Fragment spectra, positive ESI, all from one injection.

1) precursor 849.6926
849.6942 : 999 "C53H94NaO6+ (precursor)", 81.0706 : 169 "C6H9+", 95.0861 : 141 "C7H11+", 67.0551 : 131 "C5H7+", 547.4731 : 77, 109.1015 : 71 "C8H13+", 69.0706 : 62 "C5H9+", 569.4492 : 59, 93.0703 : 54 "C7H9+", 123.1171 : 48 "C9H15+", 121.1012 : 45 "C9H13+", 91.9295 : 45, 621.4856 : 43 "C39H66NaO4+", 71.0864 : 39 "C5H11+"
Interpretation: Best ion formula, uncertain: C53H94NaO6+. Observed at 15.8 min.

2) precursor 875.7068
875.7102 : 999 "C55H96NaO6+ (precursor)", 81.0706 : 214 "C6H9+", 95.0861 : 168 "C7H11+", 67.0550 : 139 "C5H7+", 69.0706 : 99 "C5H9+", 109.1016 : 89 "C8H13+", 93.0706 : 84 "C7H9+", 595.4694 : 84 "C37H64NaO4+", 83.0862 : 69 "C6H11+", 573.4879 : 63, 121.1014 : 56 "C9H13+", 123.1171 : 56 "C9H15+", 399.3607 : 55, 107.0860 : 55 "C8H11+"
Interpretation: Best ion formula, uncertain: C55H96NaO6+. Observed at 15.8 min.

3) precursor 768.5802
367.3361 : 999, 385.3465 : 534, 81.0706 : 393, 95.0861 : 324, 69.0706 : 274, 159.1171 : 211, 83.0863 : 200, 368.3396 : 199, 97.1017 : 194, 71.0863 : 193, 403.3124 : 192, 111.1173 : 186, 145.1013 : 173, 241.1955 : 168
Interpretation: By mass alone: 111.1173 C8H15+, 97.1017 C7H13+, 95.0861 C7H11+, 83.0863 C6H11+, 81.0706 C6H9+, 71.0863 C5H11+, 69.0706 C5H9+. Observed at 15.8 min.

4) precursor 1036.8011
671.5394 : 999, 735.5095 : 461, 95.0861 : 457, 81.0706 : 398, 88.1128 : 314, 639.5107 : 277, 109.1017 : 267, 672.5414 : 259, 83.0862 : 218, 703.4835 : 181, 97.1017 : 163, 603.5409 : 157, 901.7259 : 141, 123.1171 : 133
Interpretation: By mass alone: 123.1171 C9H15+, 109.1017 C8H13+, 97.1017 C7H13+, 95.0861 C7H11+, 88.1128 C5H14N+, 83.0862 C6H11+, 81.0706 C6H9+. Observed at 15.8 min.

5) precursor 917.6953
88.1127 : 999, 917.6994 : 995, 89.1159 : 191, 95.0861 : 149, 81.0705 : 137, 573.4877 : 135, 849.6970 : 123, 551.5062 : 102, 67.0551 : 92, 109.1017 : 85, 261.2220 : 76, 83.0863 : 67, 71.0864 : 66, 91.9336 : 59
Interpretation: By mass alone: 109.1017 C8H13+, 95.0861 C7H11+, 88.1127 C5H14N+, 83.0863 C6H11+, 81.0705 C6H9+, 71.0864 C5H11+, 67.0551 C5H7+. Observed at 15.8 min.

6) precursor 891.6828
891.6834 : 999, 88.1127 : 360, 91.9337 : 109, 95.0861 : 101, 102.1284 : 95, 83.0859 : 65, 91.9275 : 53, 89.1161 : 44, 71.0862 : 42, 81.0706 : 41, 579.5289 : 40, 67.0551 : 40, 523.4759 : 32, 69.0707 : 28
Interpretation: By mass alone: 102.1284 C6H16N+, 95.0861 C7H11+, 88.1127 C5H14N+, 83.0859 C6H11+, 81.0706 C6H9+, 71.0862 C5H11+, 69.0707 C5H9+, 67.0551 C5H7+. Observed at 15.8 min.

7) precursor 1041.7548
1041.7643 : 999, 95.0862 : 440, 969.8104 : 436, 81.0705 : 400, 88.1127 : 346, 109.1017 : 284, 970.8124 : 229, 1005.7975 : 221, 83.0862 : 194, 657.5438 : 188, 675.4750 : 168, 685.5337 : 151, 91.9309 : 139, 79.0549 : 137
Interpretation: By mass alone: 109.1017 C8H13+, 95.0862 C7H11+, 88.1127 C5H14N+, 83.0862 C6H11+, 81.0705 C6H9+, 79.0549 C6H7+. Observed at 15.9 min.

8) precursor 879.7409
879.7426 : 999 "C57H99O6+ (precursor)", 81.0705 : 634 "C6H9+", 95.0862 : 594 "C7H11+", 67.0550 : 487 "C5H7+", 121.1016 : 283 "C9H13+", 109.1015 : 283 "C8H13+", 91.9317 : 266, 93.0706 : 264 "C7H9+", 69.0706 : 263 "C5H9+", 107.0859 : 231 "C8H11+", 83.0862 : 229 "C6H11+", 79.0549 : 219 "C6H7+", 197.0806 : 214 "C10H13O4+", 135.1167 : 210 "C10H15+"
Interpretation: Best ion formula, uncertain: C57H99O6+. Observed at 15.9 min.

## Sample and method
Organism: Homo sapiens
Instrument: Q-Exactive
Preparation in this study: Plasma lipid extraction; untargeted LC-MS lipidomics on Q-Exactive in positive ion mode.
Clinical group: early-stage lung cancer
Method: positive mode LC-MS, Q-Exactive
Material: plasma
Project: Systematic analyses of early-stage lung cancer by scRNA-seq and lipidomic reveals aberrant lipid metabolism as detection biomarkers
